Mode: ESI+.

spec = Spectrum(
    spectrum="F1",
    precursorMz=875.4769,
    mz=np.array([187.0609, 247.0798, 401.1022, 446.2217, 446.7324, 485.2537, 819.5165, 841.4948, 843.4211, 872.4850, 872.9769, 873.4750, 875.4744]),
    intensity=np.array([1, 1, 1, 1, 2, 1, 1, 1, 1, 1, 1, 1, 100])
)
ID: Ion formula C45H72NaO15+; adduct and structure open. This ion alone may not settle the call. Observed at 5.8 min.

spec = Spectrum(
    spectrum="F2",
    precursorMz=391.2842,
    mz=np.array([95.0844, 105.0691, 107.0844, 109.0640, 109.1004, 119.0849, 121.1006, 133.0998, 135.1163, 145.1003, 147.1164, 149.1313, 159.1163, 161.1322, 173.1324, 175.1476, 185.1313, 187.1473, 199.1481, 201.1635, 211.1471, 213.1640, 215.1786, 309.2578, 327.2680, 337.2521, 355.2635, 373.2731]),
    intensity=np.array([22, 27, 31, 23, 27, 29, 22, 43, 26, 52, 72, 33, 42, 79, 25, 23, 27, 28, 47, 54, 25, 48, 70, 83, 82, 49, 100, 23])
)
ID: Ion formula C24H39O4+; adduct and structure open. Class: Steroids and steroid derivatives. Observed at 5.5 min.
Assigned peaks: 95.0844 = C7H11+; 105.0691 = C8H9+; 107.0844 = C8H11+; 109.0640 = C7H9O+; 109.1004 = C8H13+; 119.0849 = C9H11+; 121.1006 = C9H13+; 133.0998 = C10H13+; 135.1163 = C10H15+; 145.1003 = C11H13+; 147.1164 = C11H15+; 149.1313 = C11H17+; 159.1163 = C12H15+; 161.1322 = C12H17+; 173.1324 = C13H17+; 175.1476 = C13H19+; 185.1313 = C14H17+; 187.1473 = C14H19+; 199.1481 = C15H19+; 201.1635 = C15H21+; 211.1471 = C16H19+; 215.1786 = C16H23+; 327.2680 = C23H35O+ (CH2O2 + H2O lost); 337.2521 = C24H33O+ (3 H2O lost); 373.2731 = C24H37O3+ (H2O lost)

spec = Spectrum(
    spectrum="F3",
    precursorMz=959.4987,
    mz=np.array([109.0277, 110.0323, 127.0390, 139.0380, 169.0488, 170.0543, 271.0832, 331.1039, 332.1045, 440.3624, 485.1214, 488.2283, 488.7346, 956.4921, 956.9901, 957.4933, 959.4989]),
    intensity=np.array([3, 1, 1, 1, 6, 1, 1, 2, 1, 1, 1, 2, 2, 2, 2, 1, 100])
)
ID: Ion formula C49H76NaO17+; adduct and structure open. This ion alone may not settle the call. Observed at 6.6 min.

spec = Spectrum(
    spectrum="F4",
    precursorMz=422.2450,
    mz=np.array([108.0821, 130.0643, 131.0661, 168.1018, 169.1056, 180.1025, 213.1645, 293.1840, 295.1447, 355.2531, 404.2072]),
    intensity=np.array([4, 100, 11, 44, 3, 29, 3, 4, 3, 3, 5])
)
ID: Ion C25H32N3O3+, likely [M+H]+ of C25H31N3O3; structure open. Observed at 5.1 min.
Assigned peaks: 130.0643 = C9H8N+; 168.1018 = C9H14NO2+

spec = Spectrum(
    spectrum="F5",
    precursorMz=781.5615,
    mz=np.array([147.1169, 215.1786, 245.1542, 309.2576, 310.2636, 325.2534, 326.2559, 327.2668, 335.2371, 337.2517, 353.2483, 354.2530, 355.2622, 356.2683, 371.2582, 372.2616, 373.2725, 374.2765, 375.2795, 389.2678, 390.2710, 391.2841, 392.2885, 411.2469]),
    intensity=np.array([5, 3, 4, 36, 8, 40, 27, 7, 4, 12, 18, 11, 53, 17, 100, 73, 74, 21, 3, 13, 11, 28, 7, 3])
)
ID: Ion formula C48H77O8+; adduct and structure open. Observed at 5.7 min.

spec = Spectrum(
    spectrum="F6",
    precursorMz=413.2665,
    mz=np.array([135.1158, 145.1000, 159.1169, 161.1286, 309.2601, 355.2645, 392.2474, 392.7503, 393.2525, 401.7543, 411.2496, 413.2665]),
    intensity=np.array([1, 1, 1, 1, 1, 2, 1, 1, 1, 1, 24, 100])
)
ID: Ion formula C24H38NaO4+; adduct and structure open. A better scan would help confirm this. Observed at 5.7 min.

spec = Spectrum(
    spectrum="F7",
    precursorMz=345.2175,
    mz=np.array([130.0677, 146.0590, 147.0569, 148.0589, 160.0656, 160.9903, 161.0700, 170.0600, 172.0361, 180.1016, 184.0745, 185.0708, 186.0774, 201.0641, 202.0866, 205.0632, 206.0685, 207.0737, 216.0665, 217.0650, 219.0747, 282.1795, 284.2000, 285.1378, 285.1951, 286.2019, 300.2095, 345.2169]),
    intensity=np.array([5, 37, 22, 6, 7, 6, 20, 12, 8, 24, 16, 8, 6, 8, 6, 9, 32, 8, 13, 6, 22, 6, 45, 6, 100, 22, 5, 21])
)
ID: Ion C20H29N2O3+, likely [M+H]+ of C20H28N2O3; structure open. Observed at 5.3 min.
Assigned peaks: 146.0590 = C9H8NO+; 161.0700 = C9H9N2O+; 170.0600 = C11H8NO+; 180.1016 = C10H14NO2+; 184.0745 = C12H10NO+; 185.0708 = C11H9N2O+; 206.0685 = C10H10N2O3+•; 219.0747 = C11H11N2O3+; 284.2000 = C19H26NO+ (CH3NO2 lost); 285.1951 = C18H25N2O+ (C2H4O2 lost); 345.2169 = C20H29N2O3+ (precursor)

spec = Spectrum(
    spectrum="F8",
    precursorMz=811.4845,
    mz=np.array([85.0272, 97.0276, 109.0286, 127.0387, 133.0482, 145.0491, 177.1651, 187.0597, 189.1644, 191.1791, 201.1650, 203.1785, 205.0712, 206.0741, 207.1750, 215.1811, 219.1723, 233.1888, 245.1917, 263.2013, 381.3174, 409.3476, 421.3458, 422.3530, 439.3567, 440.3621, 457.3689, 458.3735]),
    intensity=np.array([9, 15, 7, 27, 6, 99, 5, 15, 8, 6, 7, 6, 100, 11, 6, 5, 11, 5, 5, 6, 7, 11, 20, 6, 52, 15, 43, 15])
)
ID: Ion C43H71O14+, likely [M+H]+ of C43H70O14; structure open. Class: Prenol lipids. Observed at 5.4 min.
Assigned peaks: 85.0272 = C4H5O2+; 97.0276 = C5H5O2+; 109.0286 = C6H5O2+; 127.0387 = C6H7O3+; 133.0482 = C5H9O4+; 145.0491 = C6H9O4+; 187.0597 = C8H11O5+; 191.1791 = C14H23+; 203.1785 = C15H23+; 233.1888 = C16H25O+; 421.3458 = C30H45O+; 439.3567 = C30H47O2+

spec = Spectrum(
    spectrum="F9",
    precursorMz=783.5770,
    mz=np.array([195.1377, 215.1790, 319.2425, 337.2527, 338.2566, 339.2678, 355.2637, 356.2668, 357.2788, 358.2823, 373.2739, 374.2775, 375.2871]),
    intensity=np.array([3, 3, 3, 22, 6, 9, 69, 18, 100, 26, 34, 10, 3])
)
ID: Best ion formula, uncertain: C48H79O8+. Observed at 6.0 min.

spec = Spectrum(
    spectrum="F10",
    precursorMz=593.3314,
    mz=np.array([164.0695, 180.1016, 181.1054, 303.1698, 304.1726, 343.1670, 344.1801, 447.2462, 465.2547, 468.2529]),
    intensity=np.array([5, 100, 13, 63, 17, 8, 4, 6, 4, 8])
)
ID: Tentatively Urobilinogen, CCC1=C(C)C(Cc2[nH]c(Cc3[nH]c(CC4NC(=O)C(C)=C4CC)c(C)c3CCC(=O)O)c(CCC(=O)O)c2C)NC1=O (C33H44N4O6, [M+H]+). Observed at 5.3 min.
Chance of each structure for C33H44N4O6 [M+H]+: Urobilinogen, CCC1=C(C)C(Cc2[nH]c(Cc3[nH]c(CC4NC(=O)C(C)=C4CC)c(C)c3CCC(=O)O)c(CCC(=O)O)c2C)NC1=O (64%); CCC1=C(C)C(Cc2[nH]c(Cc3[nH]c(CC4NC(=O)C(CC)=C4C)c(C)c3CCC(=O)O)c(CCC(=O)O)c2C)NC1=O (6%); something else (30%)
Assigned peaks: 164.0695 = C9H10NO2+; 180.1016 = C10H14NO2+; 303.1698 = C17H23N2O3+; 344.1801 = C15H26N3O6+; 447.2462 = C24H35N2O6+; 468.2529 = C31H34NO3+

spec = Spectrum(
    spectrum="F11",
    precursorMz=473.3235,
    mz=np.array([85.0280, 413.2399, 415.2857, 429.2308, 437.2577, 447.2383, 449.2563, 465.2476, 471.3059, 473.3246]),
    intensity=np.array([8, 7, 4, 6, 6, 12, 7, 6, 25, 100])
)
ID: Best ion formula, uncertain: C27H46NaO5+. A better scan would help confirm this. Observed at 6.1 min.

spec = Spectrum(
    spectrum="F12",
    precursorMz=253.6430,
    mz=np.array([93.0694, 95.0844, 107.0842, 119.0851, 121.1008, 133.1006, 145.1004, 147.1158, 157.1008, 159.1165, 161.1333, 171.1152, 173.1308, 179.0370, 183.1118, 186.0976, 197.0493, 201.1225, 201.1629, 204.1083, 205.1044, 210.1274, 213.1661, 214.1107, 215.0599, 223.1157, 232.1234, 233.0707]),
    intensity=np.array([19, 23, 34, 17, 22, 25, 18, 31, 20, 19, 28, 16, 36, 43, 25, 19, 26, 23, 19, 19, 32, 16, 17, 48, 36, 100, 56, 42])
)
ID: No formula scored well. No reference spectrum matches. Observed at 5.7 min.

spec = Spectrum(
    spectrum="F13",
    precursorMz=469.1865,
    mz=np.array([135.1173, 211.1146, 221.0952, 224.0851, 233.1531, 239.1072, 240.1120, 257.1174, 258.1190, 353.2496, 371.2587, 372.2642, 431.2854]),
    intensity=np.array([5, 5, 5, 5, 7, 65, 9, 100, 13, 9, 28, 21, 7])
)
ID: No formula scored well. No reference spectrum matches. Observed at 5.1 min.

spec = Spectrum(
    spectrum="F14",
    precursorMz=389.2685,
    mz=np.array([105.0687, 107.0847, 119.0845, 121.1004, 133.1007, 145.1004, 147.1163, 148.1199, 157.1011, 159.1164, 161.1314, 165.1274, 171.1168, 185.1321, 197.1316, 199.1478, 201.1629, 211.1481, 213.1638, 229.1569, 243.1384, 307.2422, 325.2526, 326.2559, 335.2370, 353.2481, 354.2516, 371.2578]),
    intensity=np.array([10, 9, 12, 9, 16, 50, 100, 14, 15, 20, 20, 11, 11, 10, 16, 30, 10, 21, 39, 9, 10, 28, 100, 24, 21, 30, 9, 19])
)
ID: Tentatively 3,12-Diketocholanic acid, CC(CCC(=O)O)C1CCC2C3CCC4CC(=O)CCC4(C)C3CC(=O)C12C (C24H36O4, [M+H]+). Observed at 5.7 min.
Chance of each structure for C24H36O4 [M+H]+: 3,12-Diketocholanic acid, CC(CCC(=O)O)C1CCC2C3CCC4CC(=O)CCC4(C)C3CC(=O)C12C (69%); 7,12-Dioxo-5beta-cholan-24-oic acid, CC(CCC(=O)O)C1CCC2C3C(=O)CC4CCCCC4(C)C3CC(=O)C12C (3%); something else (28%)
Assigned peaks: 105.0687 = C8H9+; 107.0847 = C8H11+; 119.0845 = C9H11+; 121.1004 = C9H13+; 133.1007 = C10H13+; 145.1004 = C11H13+; 147.1163 = C11H15+; 157.1011 = C12H13+; 159.1164 = C12H15+; 161.1314 = C12H17+; 165.1274 = C11H17O+; 171.1168 = C13H15+; 185.1321 = C14H17+; 197.1316 = C15H17+; 199.1478 = C15H19+; 201.1629 = C15H21+; 211.1481 = C16H19+; 213.1638 = C16H21+; 229.1569 = C16H21O+; 371.2578 = C24H35O3+ (H2O lost)

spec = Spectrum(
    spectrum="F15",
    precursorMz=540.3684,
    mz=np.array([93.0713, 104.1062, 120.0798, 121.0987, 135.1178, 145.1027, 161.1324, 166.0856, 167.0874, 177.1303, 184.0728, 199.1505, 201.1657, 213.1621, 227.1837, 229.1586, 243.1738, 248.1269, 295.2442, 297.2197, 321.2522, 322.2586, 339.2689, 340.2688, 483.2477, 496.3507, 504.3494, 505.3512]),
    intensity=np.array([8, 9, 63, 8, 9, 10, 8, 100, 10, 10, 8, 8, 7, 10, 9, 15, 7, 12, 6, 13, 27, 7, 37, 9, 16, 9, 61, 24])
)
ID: [M+H]+ of C33H49NO5, probably Phe-DCA, CC(CCC(=O)NC(Cc1ccccc1)C(=O)O)C1CCC2C3CCC4CC(O)CCC4(C)C3CC(O)C12C. Observed at 6.3 min.
Chance of each structure for C33H49NO5 [M+H]+: Phe-DCA, CC(CCC(=O)NC(Cc1ccccc1)C(=O)O)C1CCC2C3CCC4CC(O)CCC4(C)C3CC(O)C12C (70%); Phenylalanine conjugated chenodeoxycholic acid, CC(CCC(=O)NC(Cc1ccccc1)C(=O)O)C1CCC2C3C(O)CC4CC(O)CCC4(C)C3CCC12C (4%); something else (26%)
Assigned peaks: 104.1062 = C5H14NO+; 120.0798 = C8H10N+ phenylalanine immonium; 161.1324 = C12H17+; 166.0856 = C9H12NO2+ from *NC(Cc1ccccc1)C(=O)O; 213.1621 = C16H21+; 229.1586 = C16H21O+; 243.1738 = C17H23O+; 248.1269 = C14H18NO3+ from *C(C)CCC(=O)NC(Cc1ccccc1)C(=O)O; 297.2197 = C21H29O+

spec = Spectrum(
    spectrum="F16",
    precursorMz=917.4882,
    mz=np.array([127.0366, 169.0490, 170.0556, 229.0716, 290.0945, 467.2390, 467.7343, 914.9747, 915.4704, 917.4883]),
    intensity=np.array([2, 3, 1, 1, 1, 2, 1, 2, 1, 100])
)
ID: Ion formula C47H74NaO16+; adduct and structure open. This ion alone may not settle the call. Observed at 6.2 min.

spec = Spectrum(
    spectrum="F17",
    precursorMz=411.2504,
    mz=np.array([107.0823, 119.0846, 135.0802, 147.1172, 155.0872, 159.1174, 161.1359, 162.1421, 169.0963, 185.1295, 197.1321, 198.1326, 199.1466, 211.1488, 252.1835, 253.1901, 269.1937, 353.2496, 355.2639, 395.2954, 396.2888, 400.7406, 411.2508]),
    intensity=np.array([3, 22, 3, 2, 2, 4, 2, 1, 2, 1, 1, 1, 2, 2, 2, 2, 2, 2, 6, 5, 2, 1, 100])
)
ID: Ion C24H36NaO4+, likely [M+Na]+ of C24H36O4; structure open. A better scan would help confirm this. Observed at 5.7 min.
Chance of each structure for C24H36O4 [M+Na]+: 3,12-Diketocholanic acid, CC(CCC(=O)O)C1CCC2C3CCC4CC(=O)CCC4(C)C3CC(=O)C12C (48%); CC(C=CC(=O)O)C1CCC2C3C(=O)CC4CC(O)CCC4(C)C3CCC12C (5%); something else (47%)
Assigned peaks: 119.0846 = C9H11+; 135.0802 = C9H11O+; 147.1172 = C11H15+; 197.1321 = C15H17+; 199.1466 = C15H19+; 411.2508 = C24H36NaO4+ (precursor)

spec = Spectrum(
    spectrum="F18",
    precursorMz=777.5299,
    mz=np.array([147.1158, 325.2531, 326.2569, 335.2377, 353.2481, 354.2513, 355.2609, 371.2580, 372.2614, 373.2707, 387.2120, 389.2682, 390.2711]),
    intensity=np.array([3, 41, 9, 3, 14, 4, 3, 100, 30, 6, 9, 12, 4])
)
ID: Ion formula C48H73O8+; adduct and structure open. This ion alone may not settle the call. Observed at 5.7 min.

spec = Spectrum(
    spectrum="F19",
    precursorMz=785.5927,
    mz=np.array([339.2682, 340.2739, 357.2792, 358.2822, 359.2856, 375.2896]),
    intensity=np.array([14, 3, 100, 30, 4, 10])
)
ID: Ion formula C48H81O8+; adduct and structure open. Observed at 5.6 min.

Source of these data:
Source: Acinonyx jubatus
MS platform: maXis
Material: feces
Time: day 9 of diet change
Health: healthy
Title: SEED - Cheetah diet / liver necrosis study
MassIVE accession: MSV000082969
